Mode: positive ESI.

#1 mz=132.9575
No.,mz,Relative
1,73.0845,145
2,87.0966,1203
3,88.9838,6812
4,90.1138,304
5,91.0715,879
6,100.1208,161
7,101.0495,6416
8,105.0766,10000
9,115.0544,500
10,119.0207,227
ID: Likely inorganic or metal-containing ion. A better scan would help confirm this. Estimated probability 0.73. Eluted at 10.6 min.

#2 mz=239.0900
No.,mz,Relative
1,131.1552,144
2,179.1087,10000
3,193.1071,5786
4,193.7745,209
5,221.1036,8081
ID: Composition C12H15O5+; not identified further. A better scan would help confirm this. Much of the strong signal is not assigned to this ion. Eluted at 10.5 min.

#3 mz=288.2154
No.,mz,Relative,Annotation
1,85.0557,3831,
2,127.1296,1824,
3,144.1254,253,
4,229.1799,10000,C13H25O3+
5,270.2794,116,
ID: Ion formula probably C15H30NO4+. A better scan would help confirm this. Estimated probability 0.81. Eluted at 10.5 min.

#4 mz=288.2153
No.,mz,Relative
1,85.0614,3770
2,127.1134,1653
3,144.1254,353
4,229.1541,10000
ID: Ion formula probably C15H30NO4+. A better scan would help confirm this. Much of the strong signal is not assigned to this ion. Eluted at 10.5 min.

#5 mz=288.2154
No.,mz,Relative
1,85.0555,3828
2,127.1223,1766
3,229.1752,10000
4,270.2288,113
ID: Ion formula probably C15H30NO4+. A better scan would help confirm this. Much of the strong signal is not assigned to this ion. Eluted at 10.5 min.

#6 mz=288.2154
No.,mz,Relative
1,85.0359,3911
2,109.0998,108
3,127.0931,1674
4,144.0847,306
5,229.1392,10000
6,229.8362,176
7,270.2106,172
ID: Ion formula probably C15H30NO4+. A better scan would help confirm this. Much of the strong signal is not assigned to this ion. Eluted at 10.6 min.

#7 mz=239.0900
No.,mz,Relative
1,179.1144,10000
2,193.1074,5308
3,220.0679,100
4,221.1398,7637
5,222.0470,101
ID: Ion formula probably C12H15O5+. A better scan would help confirm this. Much of the strong signal is not assigned to this ion. Eluted at 10.5 min.

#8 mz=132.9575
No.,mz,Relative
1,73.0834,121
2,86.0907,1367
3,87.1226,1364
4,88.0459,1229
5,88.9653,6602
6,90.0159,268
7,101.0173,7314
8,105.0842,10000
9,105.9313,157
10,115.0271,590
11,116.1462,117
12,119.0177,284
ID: Likely inorganic or metal-containing ion. A better scan would help confirm this. Estimated probability 0.72. Eluted at 10.5 min.

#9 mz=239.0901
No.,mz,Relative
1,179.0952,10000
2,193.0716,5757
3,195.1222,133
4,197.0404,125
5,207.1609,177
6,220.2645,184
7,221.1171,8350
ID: Ion formula probably C12H15O5+. A better scan would help confirm this. Much of the strong signal is not assigned to this ion. Eluted at 10.6 min.

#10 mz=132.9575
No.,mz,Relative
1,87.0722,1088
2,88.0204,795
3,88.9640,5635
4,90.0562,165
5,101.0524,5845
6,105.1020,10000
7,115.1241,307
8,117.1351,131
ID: Likely inorganic or metal-containing ion. A better scan would help confirm this. Estimated probability 0.75. Eluted at 10.5 min.

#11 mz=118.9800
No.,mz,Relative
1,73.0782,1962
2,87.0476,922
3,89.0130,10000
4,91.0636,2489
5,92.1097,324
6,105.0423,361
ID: Likely inorganic or metal-containing ion. A better scan would help confirm this. Estimated probability 0.78. Eluted at 10.5 min.

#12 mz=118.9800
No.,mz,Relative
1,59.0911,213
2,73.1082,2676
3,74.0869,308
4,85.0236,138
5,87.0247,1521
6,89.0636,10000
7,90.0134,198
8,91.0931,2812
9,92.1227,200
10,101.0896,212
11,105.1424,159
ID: Likely inorganic or metal-containing ion. A better scan would help confirm this. Estimated probability 0.78. Eluted at 10.5 min.

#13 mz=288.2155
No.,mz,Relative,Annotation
1,85.0631,3870,
2,127.1262,1847,
3,144.1333,235,
4,229.1421,10000,C12H21O4+
5,270.2603,109,
ID: Ion formula probably C15H30NO4+. A better scan would help confirm this. Estimated probability 0.90. Eluted at 10.6 min.

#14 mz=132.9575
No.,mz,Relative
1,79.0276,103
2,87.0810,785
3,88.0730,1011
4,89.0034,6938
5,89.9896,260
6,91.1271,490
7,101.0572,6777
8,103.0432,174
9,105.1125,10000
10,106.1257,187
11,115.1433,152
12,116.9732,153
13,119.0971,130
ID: Likely inorganic or metal-containing ion. A better scan would help confirm this. Estimated probability 0.69. Eluted at 10.5 min.

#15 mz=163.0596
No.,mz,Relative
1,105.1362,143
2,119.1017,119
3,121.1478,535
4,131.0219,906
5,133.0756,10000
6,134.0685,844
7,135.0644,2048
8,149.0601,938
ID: Ion formula probably C6H11O5+. A better scan would help confirm this. Much of the strong signal is not assigned to this ion. Eluted at 10.6 min.

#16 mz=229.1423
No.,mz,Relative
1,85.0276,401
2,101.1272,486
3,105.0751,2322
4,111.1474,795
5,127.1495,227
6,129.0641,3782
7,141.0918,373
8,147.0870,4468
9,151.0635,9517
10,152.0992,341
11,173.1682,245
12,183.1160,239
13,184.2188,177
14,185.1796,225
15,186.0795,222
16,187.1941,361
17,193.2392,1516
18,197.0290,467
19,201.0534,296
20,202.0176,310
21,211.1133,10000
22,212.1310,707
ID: Ion formula probably C12H21O4+. A better scan would help confirm this. Much of the strong signal is not assigned to this ion. Eluted at 10.5 min.

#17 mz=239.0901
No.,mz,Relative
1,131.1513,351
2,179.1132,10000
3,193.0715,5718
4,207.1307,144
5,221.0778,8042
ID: Ion formula probably C12H15O5+. A better scan would help confirm this. Much of the strong signal is not assigned to this ion. Eluted at 10.6 min.

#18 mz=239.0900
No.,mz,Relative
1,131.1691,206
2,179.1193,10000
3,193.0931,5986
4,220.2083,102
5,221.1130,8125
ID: Ion formula probably C12H15O5+. A better scan would help confirm this. Much of the strong signal is not assigned to this ion. Eluted at 10.5 min.

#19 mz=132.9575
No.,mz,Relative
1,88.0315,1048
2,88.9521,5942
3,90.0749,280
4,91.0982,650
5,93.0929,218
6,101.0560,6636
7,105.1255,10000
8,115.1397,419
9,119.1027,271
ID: Likely inorganic or metal-containing ion. A better scan would help confirm this. Estimated probability 0.67. Eluted at 10.6 min.

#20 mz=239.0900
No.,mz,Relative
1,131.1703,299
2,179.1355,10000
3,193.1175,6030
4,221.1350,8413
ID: Ion formula probably C12H15O5+. A better scan would help confirm this. Much of the strong signal is not assigned to this ion. Eluted at 10.6 min.

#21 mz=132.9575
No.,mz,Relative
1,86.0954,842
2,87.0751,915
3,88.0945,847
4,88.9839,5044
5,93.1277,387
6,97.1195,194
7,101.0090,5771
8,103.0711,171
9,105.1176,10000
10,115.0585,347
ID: Likely inorganic or metal-containing ion. A better scan would help confirm this. Estimated probability 0.77. Eluted at 10.6 min.

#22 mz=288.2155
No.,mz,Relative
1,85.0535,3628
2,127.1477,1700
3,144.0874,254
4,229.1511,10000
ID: Ion formula probably C15H30NO4+. A better scan would help confirm this. Much of the strong signal is not assigned to this ion. Eluted at 10.6 min.

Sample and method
Source: Homo sapiens
Instrument: LTQ Orbitrap Velos (Thermo Scientific)
Material: maternal plasma
Data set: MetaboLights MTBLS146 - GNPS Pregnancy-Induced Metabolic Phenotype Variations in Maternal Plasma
